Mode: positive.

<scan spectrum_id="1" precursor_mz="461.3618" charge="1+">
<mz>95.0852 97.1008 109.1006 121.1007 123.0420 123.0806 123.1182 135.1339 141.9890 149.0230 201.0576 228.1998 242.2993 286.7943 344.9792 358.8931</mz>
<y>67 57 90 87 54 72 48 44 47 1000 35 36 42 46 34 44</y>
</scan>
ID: Ion C29H49O4+, likely [M+H]+ of C29H48O4; structure open. Class: Benzene and substituted derivatives. (p = 0.88). It comes off at 76.1 min.
Ranked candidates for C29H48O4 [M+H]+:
  1-O-decyl 2-O-undecyl benzene-1,2-dicarboxylate, CCCCCCCCCCCOC(=O)c1ccccc1C(=O)OCCCCCCCCCC, p=0.19
  2-henicosoxycarbonylbenzoic acid, CCCCCCCCCCCCCCCCCCCCCOC(=O)c1ccccc1C(=O)O, p=0.07
  1-O-decyl 2-O-(9-methyldecyl) benzene-1,2-dicarboxylate, CCCCCCCCCCOC(=O)c1ccccc1C(=O)OCCCCCCCCC(C)C, p=0.03
  something else, p=0.71
Peak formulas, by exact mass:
  149.0230 C8H5O3+
  123.0806 C8H11O+
  121.1007 C9H13+
  109.1006 C8H13+
  97.1008 C7H13+
  95.0852 C7H11+

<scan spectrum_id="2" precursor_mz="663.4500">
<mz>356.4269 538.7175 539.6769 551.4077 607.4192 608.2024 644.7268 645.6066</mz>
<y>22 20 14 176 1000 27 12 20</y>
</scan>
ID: Composition C42H64O4P+; not identified further. This scan alone may not settle the call. Much of the strong signal is not assigned to this ion. It comes off at 75.8 min.

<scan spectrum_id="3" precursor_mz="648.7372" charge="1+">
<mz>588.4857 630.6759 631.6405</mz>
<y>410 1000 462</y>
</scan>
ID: Ion formula probably C45H94N+. It comes off at 76.3 min.

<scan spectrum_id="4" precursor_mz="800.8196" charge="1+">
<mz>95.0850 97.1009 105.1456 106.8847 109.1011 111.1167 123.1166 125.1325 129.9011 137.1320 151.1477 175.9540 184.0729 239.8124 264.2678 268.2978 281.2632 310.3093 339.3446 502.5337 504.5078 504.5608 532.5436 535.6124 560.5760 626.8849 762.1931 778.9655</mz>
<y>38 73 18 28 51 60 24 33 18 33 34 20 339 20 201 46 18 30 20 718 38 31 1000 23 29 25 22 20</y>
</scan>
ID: Fragments with one fitting formula: 111.1167 C8H15+, 109.1011 C8H13+, 97.1009 C7H13+. It comes off at 75.0 min.

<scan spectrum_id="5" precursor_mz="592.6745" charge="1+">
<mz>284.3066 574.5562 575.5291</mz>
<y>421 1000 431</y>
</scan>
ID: Ion formula probably C41H86N+. This scan alone may not settle the call. It comes off at 75.4 min.

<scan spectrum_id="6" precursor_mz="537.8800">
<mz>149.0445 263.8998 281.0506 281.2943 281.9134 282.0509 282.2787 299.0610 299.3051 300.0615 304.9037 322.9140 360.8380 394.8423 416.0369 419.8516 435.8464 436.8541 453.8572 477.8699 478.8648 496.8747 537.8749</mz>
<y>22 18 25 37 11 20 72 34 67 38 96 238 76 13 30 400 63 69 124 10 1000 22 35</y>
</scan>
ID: Likely inorganic or metal-containing ion. (p = 0.80). It comes off at 76.7 min.

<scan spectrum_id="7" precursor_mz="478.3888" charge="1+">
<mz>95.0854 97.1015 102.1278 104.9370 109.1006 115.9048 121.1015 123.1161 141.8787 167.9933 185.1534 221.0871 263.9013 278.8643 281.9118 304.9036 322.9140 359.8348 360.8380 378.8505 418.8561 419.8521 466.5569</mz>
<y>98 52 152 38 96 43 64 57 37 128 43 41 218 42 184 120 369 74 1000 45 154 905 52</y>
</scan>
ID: Ion formula probably C29H52NO4+. This scan alone may not settle the call. Much of the strong signal is not assigned to this ion. It comes off at 75.2 min.

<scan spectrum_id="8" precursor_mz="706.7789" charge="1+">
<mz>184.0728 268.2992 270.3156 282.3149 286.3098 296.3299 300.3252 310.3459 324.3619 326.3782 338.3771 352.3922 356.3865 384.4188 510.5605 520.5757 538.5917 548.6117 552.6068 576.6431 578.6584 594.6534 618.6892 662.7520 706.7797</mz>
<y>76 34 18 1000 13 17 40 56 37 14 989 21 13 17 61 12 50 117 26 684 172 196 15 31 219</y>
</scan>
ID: Ion formula probably C48H100NO+. (p = 0.67). It comes off at 76.5 min.
Peak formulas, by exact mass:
  706.7797 C48H100NO+ (precursor)
  594.6534 C40H84NO+ (C8H16 lost)
  578.6584 C40H84N+ (C8H16O lost)
  576.6431 C40H82N+ (C8H18O lost)
  548.6117 C38H78N+ (C10H22O lost)
  538.5917 C36H76NO+ (C12H24 lost)
  510.5605 C34H72NO+ (C14H28 lost)
  338.3771 C23H48N+
  310.3459 C21H44N+
  300.3252 C19H42NO+
  282.3149 C19H40N+

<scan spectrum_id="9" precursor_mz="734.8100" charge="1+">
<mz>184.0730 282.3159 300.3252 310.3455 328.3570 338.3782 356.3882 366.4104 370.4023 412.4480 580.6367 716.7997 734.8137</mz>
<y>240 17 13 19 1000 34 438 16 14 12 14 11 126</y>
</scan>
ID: Ranked ion formulas (unconfirmed): C50H104NO+ (score 0.66, explains 82%). Under C50H104NO+: peaks explained: 356.3882 C23H50NO+, 328.3570 C21H46NO+. It comes off at 75.9 min.

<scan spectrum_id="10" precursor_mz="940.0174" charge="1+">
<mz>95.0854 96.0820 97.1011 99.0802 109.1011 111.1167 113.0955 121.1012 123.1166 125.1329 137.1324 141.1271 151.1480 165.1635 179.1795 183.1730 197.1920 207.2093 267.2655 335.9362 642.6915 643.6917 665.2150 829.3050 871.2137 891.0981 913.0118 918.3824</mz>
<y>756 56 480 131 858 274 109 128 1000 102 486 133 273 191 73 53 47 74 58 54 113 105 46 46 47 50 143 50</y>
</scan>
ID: Fragments with one fitting formula: 165.1635 C12H21+, 151.1480 C11H19+, 137.1324 C10H17+, 125.1329 C9H17+, 123.1166 C9H15+, 121.1012 C9H13+, 111.1167 C8H15+, 109.1011 C8H13+, 97.1011 C7H13+, 95.0854 C7H11+. It comes off at 75.6 min.

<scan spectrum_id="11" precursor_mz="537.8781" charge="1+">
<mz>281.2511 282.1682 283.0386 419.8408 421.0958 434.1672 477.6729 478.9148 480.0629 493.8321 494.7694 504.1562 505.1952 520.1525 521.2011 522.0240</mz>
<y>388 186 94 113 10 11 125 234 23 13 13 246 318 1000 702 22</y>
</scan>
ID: Likely inorganic or metal-containing ion. This scan alone may not settle the call. (p = 0.78). It comes off at 75.6 min.

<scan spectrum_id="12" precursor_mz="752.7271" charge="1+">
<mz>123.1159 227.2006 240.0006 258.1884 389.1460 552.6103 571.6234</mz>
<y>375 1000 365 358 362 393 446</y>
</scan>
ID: Likely the lipid CE 24:1 (C51H90O2, [M+NH4]+). It comes off at 75.1 min.

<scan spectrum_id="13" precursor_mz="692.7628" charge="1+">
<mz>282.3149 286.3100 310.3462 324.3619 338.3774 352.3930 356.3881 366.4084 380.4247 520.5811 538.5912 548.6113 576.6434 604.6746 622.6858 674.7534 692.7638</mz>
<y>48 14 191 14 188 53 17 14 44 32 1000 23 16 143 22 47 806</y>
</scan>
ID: Likely inorganic or metal-containing ion. This scan alone may not settle the call. (p = 0.78). It comes off at 76.3 min.

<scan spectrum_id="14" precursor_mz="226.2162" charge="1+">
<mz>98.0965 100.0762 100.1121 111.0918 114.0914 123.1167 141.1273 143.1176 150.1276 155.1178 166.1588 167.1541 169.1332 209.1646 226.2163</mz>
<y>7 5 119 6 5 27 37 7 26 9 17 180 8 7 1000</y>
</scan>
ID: Ion formula probably C14H28NO+. This spectrum alone may not be enough to confirm it. It comes off at 75.9 min.

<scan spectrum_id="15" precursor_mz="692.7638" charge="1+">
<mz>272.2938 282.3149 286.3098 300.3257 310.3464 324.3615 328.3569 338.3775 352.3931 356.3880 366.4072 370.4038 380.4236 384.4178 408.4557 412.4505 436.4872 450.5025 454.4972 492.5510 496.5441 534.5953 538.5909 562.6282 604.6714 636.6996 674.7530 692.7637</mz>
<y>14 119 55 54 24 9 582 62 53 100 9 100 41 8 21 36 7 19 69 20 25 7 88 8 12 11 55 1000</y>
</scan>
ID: Ranked ion formulas (unconfirmed): C47H98NO+ (score 0.69, explains 100%). Under C47H98NO+: assigned ions: 674.7530 C47H96N+, 538.5909 C36H76NO+, 496.5441 C33H70NO+, 454.4972 C30H64NO+, 412.4505 C27H58NO+, 380.4236 C26H54N+, 370.4038 C24H52NO+, 356.3880 C23H50NO+, 352.3931 C24H50N+, 338.3775 C23H48N+, 328.3569 C21H46NO+, 310.3464 C21H44N+, 300.3257 C19H42NO+, 286.3098 C18H40NO+, 282.3149 C19H40N+. It comes off at 74.9 min.

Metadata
Organism or sample type: Homo sapiens
Acquired on: LTQ Orbitrap Velos
Preparation in this study: MPLEx chloroform/methanol extraction of cells; lipid (organic) phase dried and analysed by reversed-phase LC-MS/MS on LTQ Orbitrap Velos, positive mode, HSS T3 column.
Sample: material: primary human airway epithelial cells; treatment: mock infection; extract: MPLEx chloroform/methanol, lipid phase; time: 48 h; method: lipidomics, positive mode, LC-MS/MS, LTQ Orbitrap Velos
Title: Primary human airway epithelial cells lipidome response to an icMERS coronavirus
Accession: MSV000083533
